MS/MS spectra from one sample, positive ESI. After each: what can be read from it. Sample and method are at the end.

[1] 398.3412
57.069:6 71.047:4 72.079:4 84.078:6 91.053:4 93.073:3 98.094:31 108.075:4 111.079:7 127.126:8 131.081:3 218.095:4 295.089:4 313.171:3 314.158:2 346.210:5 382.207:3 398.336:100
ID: Ion formula probably C27H44NO+. Elutes at 2.1 min.

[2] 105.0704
50.014:11 50.985:7 51.022:100[C4H3+ (C4H6 lost)] 52.027:15 63.020:12 65.037:17[C5H5+ (C3H4 lost)] 77.036:31 79.052:5
ID: Ion formula C8H9+; adduct and structure open. This scan alone may not settle the call. Elutes at 2.1 min.

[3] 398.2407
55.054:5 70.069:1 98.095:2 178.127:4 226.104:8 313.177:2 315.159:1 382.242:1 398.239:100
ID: Ion formula C21H33N3NaO3+; adduct and structure open. This ion alone may not settle the call. Elutes at 2.1 min.

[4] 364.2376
104.047:21 105.058:18 226.116:17 238.096:23[C14H12N3O+] 250.098:20[C15H12N3O+] 251.106:43 252.110:40 264.112:84[C16H14N3O+] 264.146:17[C17H18N3+] 265.117:48 274.127:21 278.126:27[C17H16N3O+ (C6H14 lost)] 292.143:24[C18H18N3O+ (C5H12 lost)] 306.159:26[C19H20N3O+ (C4H10 lost)] 321.181:25 348.205:22[C22H26N3O+ (CH4 lost)] 349.217:73 364.238:100[C23H30N3O+ (precursor)]
ID: Ion C23H30N3O+, likely [M+H]+ of C23H29N3O; structure open. Elutes at 2.1 min.

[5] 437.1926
59.050:15[C3H7O+] 81.069:7[C6H9+] 87.044:100[C4H7O2+] 88.044:22 103.053:16 162.135:8 303.126:12 437.191:31[C24H30NaO6+ (precursor)]
ID: Ion formula probably C24H30NaO6+. This ion alone may not settle the call. Elutes at 2.1 min.

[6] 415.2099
57.033:16[C3H5O+] 105.067:25 111.043:14[C6H7O2+] 119.084:100[C9H11+] 120.087:8 121.103:11 124.037:7 124.077:7 136.108:6 147.060:11 151.106:12 152.106:7 225.109:7 232.106:12 296.166:8 302.723:15 335.127:10[C21H19O4+ (C3H12O2 lost)] 335.151:9[C18H23O6+ (C6H8 lost)]
ID: Ion C24H31O6+, likely [M+H]+ of C24H30O6; structure open. Elutes at 2.1 min.

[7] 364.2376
105.059:20 173.068:22 195.095:22 214.107:22 238.098:32[C14H12N3O+] 250.095:25[C15H12N3O+] 251.104:51 252.114:30[C15H14N3O+] 264.114:76[C16H14N3O+] 265.118:28 278.132:30 292.144:27[C18H18N3O+ (C5H12 lost)] 320.179:25 321.177:20 332.208:21[C22H26N3+ (CH4O lost)] 348.200:25 349.214:100 364.239:82[C23H30N3O+ (precursor)]
ID: Ion formula probably C23H30N3O+. This scan alone may not settle the call. Elutes at 2.2 min.
Ranked candidates for C23H29N3O [M+H]+: COC1=CC2=NC1=Cc1ccc([nH]1)CCCCCCCCCc1ccc2[nH]1 (0.15); something else (0.85)

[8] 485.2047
91.054:3[C7H7+] 117.069:21[C9H9+] 158.058:3 175.122:6[C11H15N2+] 217.133:7[C13H17N2O+] 262.121:5[C18H16NO+] 291.150:8[C19H19N2O+] 296.094:3 325.264:3 351.134:16 352.133:3[C24H18NO2+] 443.196:71[C27H27N2O4+ (C2H2O lost)] 444.199:24 445.201:8 445.232:5 485.207:100[C29H29N2O5+ (precursor)]
ID: Ion formula probably C29H29N2O5+. Elutes at 2.2 min.
Ranked candidates for C29H28N2O5 [M+H]+: Chrysosporazine C, COc1cc(C2c3ccccc3C(=O)N3CC(Cc4ccccc4)N(C(C)=O)CC23)cc2c1OCO2 (0.38); COc1cc(-c2cccc3c2CC2CN(C(C)=O)C(Cc4ccccc4)CN2C3=O)cc2c1OCO2 (0.10); Helvamide, COc1cc(C=C2CN(C(C)=O)C(Cc3ccccc3)CN2C(=O)c2ccccc2)cc2c1OCO2 (0.03); something else (0.49)

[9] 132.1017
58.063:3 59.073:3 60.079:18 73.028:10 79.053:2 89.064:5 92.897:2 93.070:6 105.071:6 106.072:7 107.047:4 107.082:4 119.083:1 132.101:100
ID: Ion formula C6H14NO2+; adduct and structure open. Elutes at 2.2 min.

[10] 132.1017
51.022:9[C4H3+ (C2H11NO2 lost)] 58.065:100[C3H8N+ (C3H6O2 lost)] 59.031:7 59.069:6 60.082:6 62.928:6 63.023:10[C5H3+ (CH11NO2 lost)] 73.028:6[C3H5O2+ (C3H9N lost)] 77.040:5 91.054:18 103.056:5 117.058:8
ID: Ion formula C6H14NO2+; adduct and structure open. This scan alone may not settle the call. Elutes at 2.2 min.
Ranked candidates: (2-hydroxy-3-oxopropyl)-trimethylazanium, C[N+](C)(C)CC(O)C=O as [M]+ (0.17); Beta-alanine betaine, C[N+](C)(C)CCC(=O)[O-] as [M+H]+ (0.13); something else (0.70)

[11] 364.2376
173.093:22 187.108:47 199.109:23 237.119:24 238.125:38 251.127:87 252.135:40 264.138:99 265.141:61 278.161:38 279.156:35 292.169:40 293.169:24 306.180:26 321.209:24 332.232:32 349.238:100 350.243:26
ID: Ion formula probably C23H30N3O+. This scan alone may not settle the call. Elutes at 2.2 min.

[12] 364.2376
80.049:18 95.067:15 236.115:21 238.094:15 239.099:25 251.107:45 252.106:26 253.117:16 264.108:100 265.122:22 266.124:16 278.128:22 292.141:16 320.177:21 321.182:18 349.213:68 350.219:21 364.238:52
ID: Ion formula probably C23H30N3O+. This scan alone may not settle the call. Elutes at 2.2 min.

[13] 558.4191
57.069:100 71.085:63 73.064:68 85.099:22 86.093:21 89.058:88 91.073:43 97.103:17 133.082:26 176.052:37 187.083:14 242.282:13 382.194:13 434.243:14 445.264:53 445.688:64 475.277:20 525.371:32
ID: Ion C27H60NO10+, likely [M+NH4]+ of C27H56O10; structure open. Much of the strong signal is not assigned to this ion. Elutes at 2.2 min.

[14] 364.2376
106.061:16 120.079:15[C8H10N+] 132.084:17 159.052:22 233.103:17 238.100:29 250.095:29[C15H12N3O+] 251.105:58 252.115:37[C15H14N3O+] 253.118:15 264.112:99[C16H14N3O+] 265.121:20 292.140:49 333.214:20 348.209:18[C22H26N3O+ (CH4 lost)] 349.213:88 350.217:19 364.241:100[C23H30N3O+ (precursor)]
ID: Ion formula probably C23H30N3O+. This scan alone may not settle the call. Elutes at 2.3 min.
Ranked candidates for C23H29N3O [M+H]+: COC1=CC2=NC1=Cc1ccc([nH]1)CCCCCCCCCc1ccc2[nH]1 (0.15); something else (0.85)

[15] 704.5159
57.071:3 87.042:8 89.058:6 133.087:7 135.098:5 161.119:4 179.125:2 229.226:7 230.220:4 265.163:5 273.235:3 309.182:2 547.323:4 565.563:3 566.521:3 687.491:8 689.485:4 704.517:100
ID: Ion formula C38H75NO8P+; adduct and structure open. This scan alone may not settle the call. Elutes at 2.3 min.

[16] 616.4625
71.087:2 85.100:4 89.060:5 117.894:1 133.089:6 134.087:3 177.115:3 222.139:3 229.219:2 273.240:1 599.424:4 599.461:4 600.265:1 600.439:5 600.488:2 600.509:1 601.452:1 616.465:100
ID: Ion formula probably C30H66NO11+. Elutes at 2.3 min.

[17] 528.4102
55.055:4[C4H7+] 56.956:5 57.069:40[C4H9+] 71.087:17 85.100:39[C6H13+] 89.060:100[C4H9O2+] 90.063:9 133.085:6[C6H13O3+] 177.109:6 188.894:4
ID: [M+NH4]+ of C26H54O9; a weak lead is CCCCCCCCCCOCCOCCOCCOCCOCCOCCOCCOCCO or something close to it. Class: Organooxygen compounds. Elutes at 2.3 min.
Ranked candidates for C26H54O9 [M+NH4]+: CCCCCCCCCCOCCOCCOCCOCCOCCOCCOCCOCCO (0.68); something else (0.32)

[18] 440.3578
57.071:97[C4H9+] 71.084:80[C5H11+] 73.065:7[C4H9O+] 83.091:6 85.101:22[C6H13+] 86.105:5 89.060:100[C4H9O2+] 90.062:12 133.083:12 295.171:9 413.663:8 422.291:6
ID: [M+NH4]+ of C22H46O7; a weak lead is CCCCCCCCCCOCCOCCOCCOCCOCCOCCO or something close to it. Elutes at 2.4 min.
Ranked candidates for C22H46O7 [M+NH4]+: CCCCCCCCCCOCCOCCOCCOCCOCCOCCO (0.53); CC(C)CCCCCCCOCCOCCOCCOCCOCCOCCO (0.05); something else (0.42)

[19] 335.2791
57.068:17[C4H9+] 83.084:26 86.066:17 89.060:100 99.124:21 133.086:11 141.167:15 300.805:11 320.099:14
ID: Ion formula probably C18H39O5+. Elutes at 2.4 min.
Ranked candidates for C18H38O5 [M+H]+: 2-[2-[2-(2-decoxyethoxy)ethoxy]ethoxy]ethanol, CCCCCCCCCCOCCOCCOCCOCCO (0.42); something else (0.58)

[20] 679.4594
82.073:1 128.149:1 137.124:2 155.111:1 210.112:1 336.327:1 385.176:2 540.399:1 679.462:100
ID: Ion formula probably C33H68NaO12+. This ion alone may not settle the call. Elutes at 2.4 min.

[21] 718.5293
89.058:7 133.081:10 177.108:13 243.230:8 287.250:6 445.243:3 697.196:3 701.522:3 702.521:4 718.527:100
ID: Ion formula probably C35H76NO13+. This scan alone may not settle the call. Elutes at 2.4 min.

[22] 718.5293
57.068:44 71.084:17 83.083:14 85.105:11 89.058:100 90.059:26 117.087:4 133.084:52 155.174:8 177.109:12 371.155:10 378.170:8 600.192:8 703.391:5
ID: Ion formula probably C35H76NO13+. This scan alone may not settle the call. Much of the strong signal is not assigned to this ion. Elutes at 2.4 min.

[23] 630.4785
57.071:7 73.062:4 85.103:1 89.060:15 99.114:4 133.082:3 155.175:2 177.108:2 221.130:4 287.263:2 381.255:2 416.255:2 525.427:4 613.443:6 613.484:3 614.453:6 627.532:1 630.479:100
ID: [M+NH4]+ of C31H64O11; a weak lead is CCCCCCCCCCCOCCOCCOCCOCCOCCOCCOCCOCCOCCOCCO or something close to it. Elutes at 2.4 min.

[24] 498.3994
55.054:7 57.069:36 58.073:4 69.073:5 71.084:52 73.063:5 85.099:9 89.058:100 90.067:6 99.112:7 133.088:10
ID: Ion formula C25H56NO8+; adduct and structure open. This scan alone may not settle the call. Much of the strong signal is not assigned to this ion. Elutes at 2.5 min.

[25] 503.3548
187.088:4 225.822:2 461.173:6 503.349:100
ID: Ion formula probably C25H52NaO8+. This ion alone may not settle the call. Elutes at 2.5 min.

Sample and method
Source: Antarctic bacteria
Acquired on: Agilent QTOF
Study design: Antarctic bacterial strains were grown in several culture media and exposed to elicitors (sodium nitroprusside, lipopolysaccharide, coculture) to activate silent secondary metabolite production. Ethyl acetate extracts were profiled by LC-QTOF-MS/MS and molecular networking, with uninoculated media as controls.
Medium: GYA
Treatment: untreated control
Title: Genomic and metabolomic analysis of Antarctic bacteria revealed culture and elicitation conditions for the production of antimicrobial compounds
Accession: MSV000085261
